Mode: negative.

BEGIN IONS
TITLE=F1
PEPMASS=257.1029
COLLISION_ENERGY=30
59.014 449 C2H3O2-
87.009 529 C3H3O3-
97.066 383 C6H9O-
173.046 359 C7H9O5- (C5H8O lost)
257.104 999 C12H17O6- precursor
END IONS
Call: Ion C12H17O6-, likely [M-H]- of C12H18O6; structure open. The spectrum may be mixed. Retention 1228 s.

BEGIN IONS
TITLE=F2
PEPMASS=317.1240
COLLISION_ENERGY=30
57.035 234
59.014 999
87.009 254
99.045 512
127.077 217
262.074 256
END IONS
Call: Unknown. The spectrum may be mixed. Retention 1227 s.

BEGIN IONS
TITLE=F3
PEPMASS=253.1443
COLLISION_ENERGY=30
74.004 223
127.077 237 C7H11O2-
186.190 200
209.155 999 C13H21O2- (CO2 lost)
END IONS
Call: Ion C14H21O4-, likely [M-H]- of C14H22O4; structure open. The spectrum may be mixed. Retention 1227 s.
Possible structures for C14H22O4 [M-H]- (probability): 26% C=C1C(=O)OC(CCCCCCCC)C1C(=O)O; 5% 4-methyl-2-octyl-5-oxo-2H-furan-3-carboxylic acid, CCCCCCCCC1OC(=O)C(C)=C1C(=O)O; 69% not listed

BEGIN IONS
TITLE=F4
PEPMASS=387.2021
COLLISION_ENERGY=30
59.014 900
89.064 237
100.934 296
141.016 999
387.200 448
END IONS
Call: Best ion formula, uncertain: C19H31O8-. A better scan would help confirm this. Much of the strong signal is not assigned to this ion. The spectrum may be mixed. Retention 1228 s.

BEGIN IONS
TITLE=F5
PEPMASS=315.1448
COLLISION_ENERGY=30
59.014 999 C2H3O2-
91.022 438
315.143 291 C15H23O7- precursor
END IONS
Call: Ion formula C15H23O7-; adduct and structure open. A better scan would help confirm this. The spectrum may be mixed. Retention 1228 s.

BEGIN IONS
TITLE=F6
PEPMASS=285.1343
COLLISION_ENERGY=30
59.014 999 C2H3O2-
121.029 509 C7H5O2-
178.114 227
END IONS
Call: Best ion formula, uncertain: C14H21O6-. The spectrum may be mixed. Retention 1227 s.

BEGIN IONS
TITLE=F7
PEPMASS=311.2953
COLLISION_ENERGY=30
223.207 564 C15H27O- (C5H12O lost)
267.197 246
311.297 999 C20H39O2- precursor
END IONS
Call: Ion C20H39O2-, likely [M-H]- of C20H40O2; structure open. The spectrum may be mixed. Retention 1228 s.

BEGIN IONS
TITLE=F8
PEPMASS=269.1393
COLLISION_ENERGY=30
59.014 999 C2H3O2-
143.071 970 C7H11O3-
219.805 764
236.871 863
END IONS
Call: Best ion formula, uncertain: C14H21O5-. The spectrum may be mixed. Retention 1227 s.

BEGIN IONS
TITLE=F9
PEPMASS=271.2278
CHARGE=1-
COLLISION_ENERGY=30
87.009 504 C3H3O3-
136.111 440
271.228 999 C16H31O3- precursor
END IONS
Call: Best ion formula, uncertain: C16H31O3-. A better scan would help confirm this. The spectrum may be mixed. Retention 1227 s.

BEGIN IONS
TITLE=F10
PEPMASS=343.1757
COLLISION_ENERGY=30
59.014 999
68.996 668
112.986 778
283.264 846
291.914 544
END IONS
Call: Best ion formula, uncertain: C17H27O7-. A better scan would help confirm this. Much of the strong signal is not assigned to this ion. The spectrum may be mixed. Retention 1228 s.

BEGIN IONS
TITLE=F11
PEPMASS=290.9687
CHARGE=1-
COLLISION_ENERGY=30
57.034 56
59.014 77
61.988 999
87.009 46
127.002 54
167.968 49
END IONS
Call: Candidate ion formulas, none certain: C8H5Cl2N4O4- 0.08. Retention 1228 s.

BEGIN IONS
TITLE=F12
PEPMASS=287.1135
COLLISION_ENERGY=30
59.014 999 C2H3O2-
185.963 46
203.974 87
227.973 168
228.982 38
END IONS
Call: Best ion formula, uncertain: C13H19O7-. The spectrum may be mixed. Retention 1226 s.

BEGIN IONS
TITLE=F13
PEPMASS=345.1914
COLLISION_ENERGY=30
59.014 999 C2H3O2-
83.105 225
87.009 394 C3H3O3-
190.863 217
227.106 220
340.895 226
END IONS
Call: Best ion formula, uncertain: C17H29O7-. The spectrum may be mixed. Retention 1227 s.

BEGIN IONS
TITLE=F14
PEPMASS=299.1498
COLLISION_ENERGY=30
59.014 999 C2H3O2-
87.009 302 C3H3O3-
121.030 229 C7H5O2-
139.871 206
217.003 537
267.159 206
285.814 198
299.149 492 C15H23O6- precursor
END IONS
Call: Best ion formula, uncertain: C15H23O6-. A better scan would help confirm this. The spectrum may be mixed. Retention 1228 s.

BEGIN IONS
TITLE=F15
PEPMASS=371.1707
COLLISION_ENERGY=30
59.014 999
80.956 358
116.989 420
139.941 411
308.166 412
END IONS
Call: Ion formula C18H27O8-; adduct and structure open. A better scan would help confirm this. The spectrum may be mixed. Retention 1227 s.

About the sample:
Sample origin: Caenorhabditis elegans
Acquired on: Thermo Orbitrap ID-X Tribrid
Preparation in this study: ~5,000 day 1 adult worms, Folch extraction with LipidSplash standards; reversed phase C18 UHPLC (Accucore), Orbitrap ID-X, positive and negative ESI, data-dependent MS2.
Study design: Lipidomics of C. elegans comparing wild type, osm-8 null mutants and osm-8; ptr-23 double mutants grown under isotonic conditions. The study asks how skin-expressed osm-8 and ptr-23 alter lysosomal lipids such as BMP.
Time: day 1 adult
Medium: NGM plates with OP50, 51 mM NaCl
Method: negative mode lipidomics, C18
Genotype: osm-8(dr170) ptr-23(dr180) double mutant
Material: whole worms (day 1 adults)
Project: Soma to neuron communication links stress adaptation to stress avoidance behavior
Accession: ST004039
